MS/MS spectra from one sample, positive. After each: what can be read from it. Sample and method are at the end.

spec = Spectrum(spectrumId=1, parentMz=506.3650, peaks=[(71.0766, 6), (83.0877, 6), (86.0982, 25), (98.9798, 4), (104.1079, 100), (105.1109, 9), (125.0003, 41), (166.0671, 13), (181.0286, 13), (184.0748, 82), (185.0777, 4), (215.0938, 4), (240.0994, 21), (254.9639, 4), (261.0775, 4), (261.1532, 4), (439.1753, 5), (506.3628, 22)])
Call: Tentatively the lipid LPC O-18:2 (C26H52NO6P, [M+H]+). Estimated probability 0.51. Retention 426 s.
Fragment ions: 104.1079 = C5H14NO+; 125.0003 = C2H6O4P+; 166.0671 = C12H8N+; 184.0748 = C5H15NO4P+; 506.3628 = C26H53NO6P+ precursor

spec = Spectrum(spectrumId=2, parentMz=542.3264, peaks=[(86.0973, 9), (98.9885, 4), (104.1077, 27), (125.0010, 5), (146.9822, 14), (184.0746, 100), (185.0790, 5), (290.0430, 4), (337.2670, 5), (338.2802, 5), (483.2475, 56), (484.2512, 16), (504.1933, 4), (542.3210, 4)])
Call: Ion formula probably C26H50NNaO7P+. Likely class: Glycerophospholipids. Estimated probability 0.87. Retention 391 s.
Fragment ions: 86.0973 = C5H12N+; 104.1077 = C5H14NO+; 146.9822 = C2H5NaO4P+; 542.3210 = C26H50NNaO7P+ precursor

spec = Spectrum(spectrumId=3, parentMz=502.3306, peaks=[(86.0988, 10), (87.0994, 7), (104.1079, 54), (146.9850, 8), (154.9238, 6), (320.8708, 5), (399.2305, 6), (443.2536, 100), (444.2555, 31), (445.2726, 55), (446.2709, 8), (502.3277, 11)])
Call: Ion C24H50NNaO6P+, likely [M+Na]+ of C24H50NO6P; structure open. Likely class: Glycerophospholipids. Estimated probability 0.89. Retention 415 s.
Fragment ions: 104.1079 = C5H14NO+; 146.9850 = C4H4O4P+; 399.2305 = C19H37NaO5P+; 443.2536 = C21H41NaO6P+; 445.2726 = C21H43NaO6P+; 502.3277 = C24H50NNaO6P+ precursor

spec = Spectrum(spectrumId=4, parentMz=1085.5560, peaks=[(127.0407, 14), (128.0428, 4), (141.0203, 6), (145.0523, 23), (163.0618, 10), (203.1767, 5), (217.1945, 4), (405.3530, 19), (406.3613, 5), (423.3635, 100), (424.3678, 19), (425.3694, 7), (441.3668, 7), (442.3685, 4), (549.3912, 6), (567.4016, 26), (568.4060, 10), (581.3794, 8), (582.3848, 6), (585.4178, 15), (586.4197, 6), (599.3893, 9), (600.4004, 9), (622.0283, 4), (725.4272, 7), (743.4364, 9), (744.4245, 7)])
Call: Fragments with one fitting formula: 141.0203 C6H5O4+, 127.0407 C6H7O3+. Retention 342 s.

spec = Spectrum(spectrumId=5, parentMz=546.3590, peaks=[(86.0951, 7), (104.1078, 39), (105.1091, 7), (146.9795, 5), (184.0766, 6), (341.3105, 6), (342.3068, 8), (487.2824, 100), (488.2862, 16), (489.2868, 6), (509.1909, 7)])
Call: Tentatively the lipid LPC 18:0 (C26H54NO7P, [M+Na]+). Estimated probability 0.54. Retention 443 s.
Fragment ions: 104.1078 = C5H14NO+; 184.0766 = C12H10NO+; 487.2824 = C23H45NaO7P+

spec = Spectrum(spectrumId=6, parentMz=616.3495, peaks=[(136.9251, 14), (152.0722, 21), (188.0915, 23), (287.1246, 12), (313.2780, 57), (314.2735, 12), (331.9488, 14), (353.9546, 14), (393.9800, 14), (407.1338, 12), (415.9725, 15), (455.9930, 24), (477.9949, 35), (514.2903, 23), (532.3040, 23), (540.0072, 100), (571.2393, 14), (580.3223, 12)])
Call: Ion C27H55NO12P+, likely [M+H]+ of C27H54NO12P; structure open. Much of the strong signal is not assigned to this ion. Retention 388 s.

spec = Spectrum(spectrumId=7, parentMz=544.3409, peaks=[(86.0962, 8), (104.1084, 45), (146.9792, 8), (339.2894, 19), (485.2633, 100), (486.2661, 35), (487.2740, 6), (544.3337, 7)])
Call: The ion is C26H52NNaO7P+. Retention 412 s.

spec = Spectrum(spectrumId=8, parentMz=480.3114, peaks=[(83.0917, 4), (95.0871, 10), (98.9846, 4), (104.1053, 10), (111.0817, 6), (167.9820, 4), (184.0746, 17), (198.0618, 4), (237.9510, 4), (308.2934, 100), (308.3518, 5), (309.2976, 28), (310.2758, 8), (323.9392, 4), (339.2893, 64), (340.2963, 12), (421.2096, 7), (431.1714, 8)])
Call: The ion is C23H47NO7P+. A better scan would help confirm this. Retention 409 s.

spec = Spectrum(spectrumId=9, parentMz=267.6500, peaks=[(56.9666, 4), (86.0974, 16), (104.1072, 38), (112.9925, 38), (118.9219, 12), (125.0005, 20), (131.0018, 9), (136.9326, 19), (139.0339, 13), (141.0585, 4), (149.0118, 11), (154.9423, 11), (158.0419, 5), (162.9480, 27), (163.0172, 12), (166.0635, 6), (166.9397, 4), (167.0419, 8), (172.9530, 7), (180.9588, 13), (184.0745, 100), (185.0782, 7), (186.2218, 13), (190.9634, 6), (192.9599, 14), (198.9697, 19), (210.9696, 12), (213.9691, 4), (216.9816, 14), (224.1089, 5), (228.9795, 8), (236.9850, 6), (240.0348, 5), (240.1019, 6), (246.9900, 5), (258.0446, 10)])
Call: No annotation. Retention 404 s.

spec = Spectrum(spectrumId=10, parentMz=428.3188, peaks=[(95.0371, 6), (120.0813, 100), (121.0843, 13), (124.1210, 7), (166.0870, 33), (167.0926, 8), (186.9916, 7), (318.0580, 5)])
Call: Tentatively the lipid FA 18:2 amide of phenylalanine (C27H41NO3, [M+H]+). Estimated probability 0.66. Retention 506 s.
Fragment ions: 120.0813 = C8H10N+; 166.0870 = C9H12NO2+

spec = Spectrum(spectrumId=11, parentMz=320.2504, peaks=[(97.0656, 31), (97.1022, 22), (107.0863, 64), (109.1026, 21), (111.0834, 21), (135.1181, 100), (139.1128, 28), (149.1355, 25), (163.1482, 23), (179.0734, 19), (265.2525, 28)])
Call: Fragments with one fitting formula: 109.1026 C8H13+, 107.0863 C8H11+, 97.1022 C7H13+. Retention 454 s.

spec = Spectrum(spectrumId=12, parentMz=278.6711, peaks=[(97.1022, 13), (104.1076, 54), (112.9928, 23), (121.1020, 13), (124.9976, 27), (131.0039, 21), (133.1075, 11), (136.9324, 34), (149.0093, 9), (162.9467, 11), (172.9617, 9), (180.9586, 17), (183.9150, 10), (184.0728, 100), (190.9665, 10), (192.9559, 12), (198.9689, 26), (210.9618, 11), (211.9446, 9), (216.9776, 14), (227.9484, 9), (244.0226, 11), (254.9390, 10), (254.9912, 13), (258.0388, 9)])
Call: No annotation. Retention 412 s.

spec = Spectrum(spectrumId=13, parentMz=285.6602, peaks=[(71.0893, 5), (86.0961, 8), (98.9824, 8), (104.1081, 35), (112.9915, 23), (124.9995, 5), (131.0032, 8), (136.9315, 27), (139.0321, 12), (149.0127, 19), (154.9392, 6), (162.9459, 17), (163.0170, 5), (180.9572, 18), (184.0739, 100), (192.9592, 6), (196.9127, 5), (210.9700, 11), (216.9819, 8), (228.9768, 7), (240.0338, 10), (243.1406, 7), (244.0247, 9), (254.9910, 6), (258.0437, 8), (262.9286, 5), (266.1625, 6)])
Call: No confident match or formula. Retention 402 s.

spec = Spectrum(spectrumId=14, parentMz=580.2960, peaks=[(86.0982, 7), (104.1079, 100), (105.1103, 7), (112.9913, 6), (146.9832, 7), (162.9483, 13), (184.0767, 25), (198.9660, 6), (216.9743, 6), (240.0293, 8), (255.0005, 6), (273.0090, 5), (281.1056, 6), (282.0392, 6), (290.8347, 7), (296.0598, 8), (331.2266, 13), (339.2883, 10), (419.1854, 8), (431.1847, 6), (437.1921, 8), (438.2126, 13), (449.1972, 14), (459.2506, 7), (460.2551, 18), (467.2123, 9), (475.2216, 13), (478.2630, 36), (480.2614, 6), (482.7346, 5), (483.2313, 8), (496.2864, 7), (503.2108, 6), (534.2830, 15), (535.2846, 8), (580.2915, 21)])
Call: Fragments with one fitting formula: 104.1079 C5H14NO+, 86.0982 C5H12N+. Retention 402 s.

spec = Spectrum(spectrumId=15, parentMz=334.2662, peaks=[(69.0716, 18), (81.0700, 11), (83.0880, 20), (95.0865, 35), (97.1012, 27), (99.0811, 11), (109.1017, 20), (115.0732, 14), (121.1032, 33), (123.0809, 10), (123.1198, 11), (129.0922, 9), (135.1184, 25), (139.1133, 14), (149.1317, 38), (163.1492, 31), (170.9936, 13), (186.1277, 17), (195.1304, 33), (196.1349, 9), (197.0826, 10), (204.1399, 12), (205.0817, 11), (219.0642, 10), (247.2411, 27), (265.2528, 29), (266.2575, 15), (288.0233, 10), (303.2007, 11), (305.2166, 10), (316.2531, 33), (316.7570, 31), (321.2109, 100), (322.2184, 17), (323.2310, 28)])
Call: Fragments with one fitting formula: 109.1017 C8H13+, 97.1012 C7H13+, 95.0865 C7H11+, 81.0700 C6H9+. Retention 515 s.

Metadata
Organism or sample type: Homo sapiens
Acquired on: maXis
Preparation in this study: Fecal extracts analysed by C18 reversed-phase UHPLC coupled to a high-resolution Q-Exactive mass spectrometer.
Clinical group: Crohn's disease
Material: feces
Data set: IBD Severity Part 2 Human Samples
MassIVE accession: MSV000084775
